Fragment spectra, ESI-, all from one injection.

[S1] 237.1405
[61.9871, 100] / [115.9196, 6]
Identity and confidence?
Reads as inorganic or metal-containing ion. It comes off at 3.1 min. Energy setting: 30.

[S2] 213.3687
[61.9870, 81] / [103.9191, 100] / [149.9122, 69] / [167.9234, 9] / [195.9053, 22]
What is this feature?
Reads as inorganic or metal-containing ion. It comes off at 3.2 min. Energy setting: 30.

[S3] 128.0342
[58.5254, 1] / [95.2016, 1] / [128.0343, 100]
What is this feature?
Ion formula probably C5H6NO3-. A better scan would help confirm this. It comes off at 3.1 min. Energy setting: 30.

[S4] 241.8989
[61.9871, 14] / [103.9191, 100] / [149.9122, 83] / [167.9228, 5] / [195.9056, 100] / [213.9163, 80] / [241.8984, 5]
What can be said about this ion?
Reads as inorganic or metal-containing ion. It comes off at 3.4 min. Energy setting: 30.

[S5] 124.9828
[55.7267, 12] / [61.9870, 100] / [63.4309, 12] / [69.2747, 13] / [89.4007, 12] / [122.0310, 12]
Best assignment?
Reads as inorganic or metal-containing ion. A better scan would help confirm this. It comes off at 3.0 min. Energy setting: 30.

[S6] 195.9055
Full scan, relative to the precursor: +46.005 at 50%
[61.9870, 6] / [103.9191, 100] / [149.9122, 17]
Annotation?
Reads as inorganic or metal-containing ion. It comes off at 3.5 min. Energy setting: 30.

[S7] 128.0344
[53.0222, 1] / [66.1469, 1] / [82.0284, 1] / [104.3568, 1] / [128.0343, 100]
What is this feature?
Ion formula C5H6NO3-; adduct and structure open. A better scan would help confirm this. It comes off at 3.3 min. Energy setting: 30.

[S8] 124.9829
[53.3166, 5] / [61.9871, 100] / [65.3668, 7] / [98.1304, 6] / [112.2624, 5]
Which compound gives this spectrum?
Reads as inorganic or metal-containing ion. A better scan would help confirm this. It comes off at 3.4 min. Energy setting: 30.

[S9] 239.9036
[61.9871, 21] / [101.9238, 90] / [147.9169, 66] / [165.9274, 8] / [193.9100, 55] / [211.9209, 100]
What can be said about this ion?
Reads as inorganic or metal-containing ion. It comes off at 3.5 min. Energy setting: 30.

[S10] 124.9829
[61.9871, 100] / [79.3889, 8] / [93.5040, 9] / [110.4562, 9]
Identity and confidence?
Reads as inorganic or metal-containing ion. A better scan would help confirm this. It comes off at 3.1 min. Energy setting: 30.

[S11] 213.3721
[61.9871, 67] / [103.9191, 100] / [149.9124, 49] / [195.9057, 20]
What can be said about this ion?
Reads as inorganic or metal-containing ion. The spectrum may be mixed. It comes off at 3.2 min. Energy setting: 30.

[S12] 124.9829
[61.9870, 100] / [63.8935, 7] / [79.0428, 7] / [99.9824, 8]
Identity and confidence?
Reads as inorganic or metal-containing ion. It comes off at 3.3 min. Energy setting: 30.

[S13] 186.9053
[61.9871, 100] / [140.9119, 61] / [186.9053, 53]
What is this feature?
Reads as inorganic or metal-containing ion. It comes off at 3.2 min. Energy setting: 30.

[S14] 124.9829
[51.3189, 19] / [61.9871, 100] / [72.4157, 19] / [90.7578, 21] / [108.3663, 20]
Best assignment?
Reads as inorganic or metal-containing ion. A better scan would help confirm this. It comes off at 3.1 min. Energy setting: 30.

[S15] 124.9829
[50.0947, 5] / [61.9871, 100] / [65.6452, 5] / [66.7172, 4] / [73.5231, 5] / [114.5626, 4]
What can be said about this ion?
Reads as inorganic or metal-containing ion. A better scan would help confirm this. It comes off at 3.4 min. Energy setting: 30.

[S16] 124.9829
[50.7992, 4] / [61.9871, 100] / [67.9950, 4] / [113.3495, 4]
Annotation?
Reads as inorganic or metal-containing ion. A better scan would help confirm this. It comes off at 3.5 min. Energy setting: 30.

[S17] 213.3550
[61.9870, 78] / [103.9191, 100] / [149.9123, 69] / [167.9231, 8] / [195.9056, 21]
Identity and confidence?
Reads as inorganic or metal-containing ion. The spectrum may be mixed. It comes off at 3.4 min. Energy setting: 30.

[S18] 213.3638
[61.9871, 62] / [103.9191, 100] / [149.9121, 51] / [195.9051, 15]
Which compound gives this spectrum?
Reads as inorganic or metal-containing ion. It comes off at 3.1 min. Energy setting: 30.

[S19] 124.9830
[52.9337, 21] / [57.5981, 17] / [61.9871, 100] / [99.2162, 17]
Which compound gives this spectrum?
Reads as inorganic or metal-containing ion. A better scan would help confirm this. It comes off at 3.0 min. Energy setting: 30.

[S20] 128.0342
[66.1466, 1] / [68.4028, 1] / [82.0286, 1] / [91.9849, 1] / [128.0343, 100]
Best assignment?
Ion formula C5H6NO3-; adduct and structure open. A better scan would help confirm this. It comes off at 3.0 min. Energy setting: 30.

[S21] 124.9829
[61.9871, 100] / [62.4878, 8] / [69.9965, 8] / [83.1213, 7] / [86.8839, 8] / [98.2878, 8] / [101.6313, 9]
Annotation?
Reads as inorganic or metal-containing ion. A better scan would help confirm this. It comes off at 3.2 min. Energy setting: 30.

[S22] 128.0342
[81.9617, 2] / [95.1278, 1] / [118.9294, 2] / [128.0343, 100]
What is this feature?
Ion formula probably C5H6NO3-. A better scan would help confirm this. It comes off at 3.0 min. Energy setting: 30.

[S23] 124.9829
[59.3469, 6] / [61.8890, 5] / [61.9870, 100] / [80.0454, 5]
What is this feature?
Reads as inorganic or metal-containing ion. A better scan would help confirm this. It comes off at 3.5 min. Energy setting: 30.

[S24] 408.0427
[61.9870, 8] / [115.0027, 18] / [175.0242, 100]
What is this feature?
Formula candidates: C14H18NO9S2- 0.41. It comes off at 3.4 min. Energy setting: 30.

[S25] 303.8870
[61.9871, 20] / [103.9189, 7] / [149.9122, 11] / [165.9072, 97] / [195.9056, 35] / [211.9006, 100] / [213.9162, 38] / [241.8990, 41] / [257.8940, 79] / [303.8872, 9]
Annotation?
Reads as inorganic or metal-containing ion. It comes off at 3.5 min. Energy setting: 30.

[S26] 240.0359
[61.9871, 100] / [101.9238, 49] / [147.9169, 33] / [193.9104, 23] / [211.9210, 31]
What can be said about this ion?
Reads as inorganic or metal-containing ion. It comes off at 3.2 min. Energy setting: 30.

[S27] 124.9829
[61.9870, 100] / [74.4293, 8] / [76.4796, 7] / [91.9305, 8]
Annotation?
Reads as inorganic or metal-containing ion. A better scan would help confirm this. It comes off at 3.3 min. Energy setting: 30.

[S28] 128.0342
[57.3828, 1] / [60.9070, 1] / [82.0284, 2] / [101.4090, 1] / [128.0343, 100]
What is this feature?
Ion formula C5H6NO3-; adduct and structure open. It comes off at 3.5 min. Energy setting: 30.

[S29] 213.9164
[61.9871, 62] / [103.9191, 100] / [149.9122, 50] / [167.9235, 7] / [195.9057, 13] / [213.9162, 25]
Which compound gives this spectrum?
Reads as inorganic or metal-containing ion. It comes off at 3.5 min. Energy setting: 30.

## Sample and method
Species: Arabidopsis thaliana
Mass spectrometer: Thermo Q Exactive HF hybrid Orbitrap
Method: HILIC amide, negative mode
Material: plant tissue
Project: Arabidopsis Nit1 knockout metabolomics
